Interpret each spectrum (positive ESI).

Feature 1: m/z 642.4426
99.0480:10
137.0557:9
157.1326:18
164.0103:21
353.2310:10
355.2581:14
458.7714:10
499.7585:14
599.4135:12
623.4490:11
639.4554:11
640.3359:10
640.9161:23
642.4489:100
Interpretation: The ion is C33H66NNaO7P+. Another ion of the same compound would help confirm this. Observed at 12.3 min.

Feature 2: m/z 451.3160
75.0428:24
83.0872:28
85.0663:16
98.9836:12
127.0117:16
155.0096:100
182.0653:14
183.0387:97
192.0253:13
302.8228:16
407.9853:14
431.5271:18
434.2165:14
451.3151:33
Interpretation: Tentative composition C23H48O6P+. A better scan would help confirm this. Much of the strong signal is not assigned to this ion. Observed at 11.7 min.

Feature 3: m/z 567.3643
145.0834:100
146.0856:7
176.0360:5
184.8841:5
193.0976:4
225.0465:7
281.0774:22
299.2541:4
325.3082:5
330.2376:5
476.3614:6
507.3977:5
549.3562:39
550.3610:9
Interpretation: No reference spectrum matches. No formula scored well. Precursor loses H2O to 549.3562. Observed at 11.5 min.

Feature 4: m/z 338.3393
83.0860:4 [C6H11+]
97.1004:4 [C7H13+]
109.0997:2 [C8H13+]
111.1159:3 [C8H15+]
121.1017:3 [C9H13+]
135.1150:3 [C10H15+]
142.1183:2
149.1310:2 [C11H17+]
170.1503:2
303.3007:4
304.3109:2
321.3120:12 [C22H41O+ (NH3 lost)]
322.3136:2
338.3397:100 [C22H44NO+ (precursor)]
Interpretation: A weak lead: FA 22:1 amide, C22H43NO, [M+H]+. Confidence 0.58. Observed at 11.5 min.

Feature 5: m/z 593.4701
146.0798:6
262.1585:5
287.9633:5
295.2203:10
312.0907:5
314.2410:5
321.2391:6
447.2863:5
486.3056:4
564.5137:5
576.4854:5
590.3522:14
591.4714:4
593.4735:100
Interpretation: Tentative composition C34H66NaO6+. Another ion of the same compound would help confirm this. Observed at 11.5 min.

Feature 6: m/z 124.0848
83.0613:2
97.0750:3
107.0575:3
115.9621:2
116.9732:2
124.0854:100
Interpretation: The ion is C6H10N3+. Observed at 11.0 min.

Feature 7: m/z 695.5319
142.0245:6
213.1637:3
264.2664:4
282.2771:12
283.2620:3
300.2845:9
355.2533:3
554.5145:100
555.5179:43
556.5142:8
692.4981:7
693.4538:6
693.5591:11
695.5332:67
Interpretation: Reads as inorganic or metal-containing ion. A better scan would help confirm this. Confidence 0.66. Observed at 11.2 min.

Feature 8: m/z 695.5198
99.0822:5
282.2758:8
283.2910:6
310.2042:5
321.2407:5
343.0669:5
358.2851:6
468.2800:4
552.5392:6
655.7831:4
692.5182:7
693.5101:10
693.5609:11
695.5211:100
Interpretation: Tentative composition C42H72NaO6+. Another ion of the same compound would help confirm this. Observed at 12.1 min.

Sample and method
Source: Mus musculus
MS platform: maXis
Preparation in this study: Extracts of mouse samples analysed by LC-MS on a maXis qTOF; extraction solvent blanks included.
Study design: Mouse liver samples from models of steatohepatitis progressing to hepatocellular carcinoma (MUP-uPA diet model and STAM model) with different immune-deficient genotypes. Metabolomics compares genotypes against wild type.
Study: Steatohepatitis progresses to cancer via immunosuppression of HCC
Keywords: HCC, NAFLD, NASH
Accession: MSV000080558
